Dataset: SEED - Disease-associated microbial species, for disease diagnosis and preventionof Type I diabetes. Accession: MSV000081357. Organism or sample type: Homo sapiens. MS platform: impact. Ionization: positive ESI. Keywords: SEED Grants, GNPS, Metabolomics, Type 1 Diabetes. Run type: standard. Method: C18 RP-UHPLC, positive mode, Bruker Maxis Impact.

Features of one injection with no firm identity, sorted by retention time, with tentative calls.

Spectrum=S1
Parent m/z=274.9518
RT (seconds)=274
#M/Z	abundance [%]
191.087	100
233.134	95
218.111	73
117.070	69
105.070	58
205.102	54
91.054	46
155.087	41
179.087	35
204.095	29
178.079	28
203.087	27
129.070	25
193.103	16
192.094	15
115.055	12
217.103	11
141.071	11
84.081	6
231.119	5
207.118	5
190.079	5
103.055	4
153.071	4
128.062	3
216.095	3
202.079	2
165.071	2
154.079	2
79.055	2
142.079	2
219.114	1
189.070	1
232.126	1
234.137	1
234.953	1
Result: Likely inorganic or metal-containing ion. A better scan would help confirm this. (p = 0.62)

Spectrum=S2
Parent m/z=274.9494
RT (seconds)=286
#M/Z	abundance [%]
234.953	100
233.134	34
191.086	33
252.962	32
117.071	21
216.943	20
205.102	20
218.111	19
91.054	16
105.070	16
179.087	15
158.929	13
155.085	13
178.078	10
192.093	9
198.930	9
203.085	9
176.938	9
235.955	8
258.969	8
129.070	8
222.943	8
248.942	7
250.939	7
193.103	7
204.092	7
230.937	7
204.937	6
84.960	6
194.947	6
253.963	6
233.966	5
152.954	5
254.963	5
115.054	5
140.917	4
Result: Likely inorganic or metal-containing ion. A better scan would help confirm this. (p = 0.73)

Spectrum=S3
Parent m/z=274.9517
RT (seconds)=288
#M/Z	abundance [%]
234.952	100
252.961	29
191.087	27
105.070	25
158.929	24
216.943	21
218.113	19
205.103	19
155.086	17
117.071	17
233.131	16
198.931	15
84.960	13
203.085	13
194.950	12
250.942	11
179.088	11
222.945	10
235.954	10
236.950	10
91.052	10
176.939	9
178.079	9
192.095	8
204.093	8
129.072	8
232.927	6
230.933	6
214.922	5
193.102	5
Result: Likely inorganic or metal-containing ion. A better scan would help confirm this. (p = 0.67)

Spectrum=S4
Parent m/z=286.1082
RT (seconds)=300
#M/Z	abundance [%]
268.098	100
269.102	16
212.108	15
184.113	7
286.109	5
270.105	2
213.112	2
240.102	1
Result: Likely Coumarin 343, O=C(O)c1cc2cc3c4c(c2oc1=O)CCCN4CCC3 (C16H15NO4, [M+H]+). (p = 0.82).
Candidates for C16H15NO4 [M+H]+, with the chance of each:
- Coumarin 343, O=C(O)c1cc2cc3c4c(c2oc1=O)CCCN4CCC3 0.82
- none of these 0.18
Assigned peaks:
- 184.113 C13H14N+ (C3H2O4 lost)
- 212.108 C14H14NO+ (C2H2O3 lost)
- 268.098 C16H14NO3+ (H2O lost)
- 286.109 C16H16NO4+ precursor

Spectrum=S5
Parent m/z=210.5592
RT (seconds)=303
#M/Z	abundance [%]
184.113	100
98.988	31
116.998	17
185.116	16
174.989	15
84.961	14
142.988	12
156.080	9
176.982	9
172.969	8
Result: Likely inorganic or metal-containing ion. A better scan would help confirm this. (p = 0.78)

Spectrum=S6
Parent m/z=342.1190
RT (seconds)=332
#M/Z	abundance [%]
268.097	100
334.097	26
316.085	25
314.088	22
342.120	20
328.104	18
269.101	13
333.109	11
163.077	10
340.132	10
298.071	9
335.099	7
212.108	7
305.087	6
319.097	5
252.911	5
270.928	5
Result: Mass differences fit C2H4 to 314.088. Tentative formulas, best first: C15H20NO8+ (score 0.27, explains 56%). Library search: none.

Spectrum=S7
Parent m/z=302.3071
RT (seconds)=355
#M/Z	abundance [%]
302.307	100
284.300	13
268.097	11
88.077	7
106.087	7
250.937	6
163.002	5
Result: Ion C18H40NO2+, likely [M+H]+ of C18H39NO2; structure open.

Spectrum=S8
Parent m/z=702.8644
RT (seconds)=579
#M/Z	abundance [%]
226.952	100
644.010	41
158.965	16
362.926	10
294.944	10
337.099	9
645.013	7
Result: Probably not a sample metabolite as such: salt cluster ion, C7H14O21P2Na9+. A better scan would help confirm this. (p = 0.63)
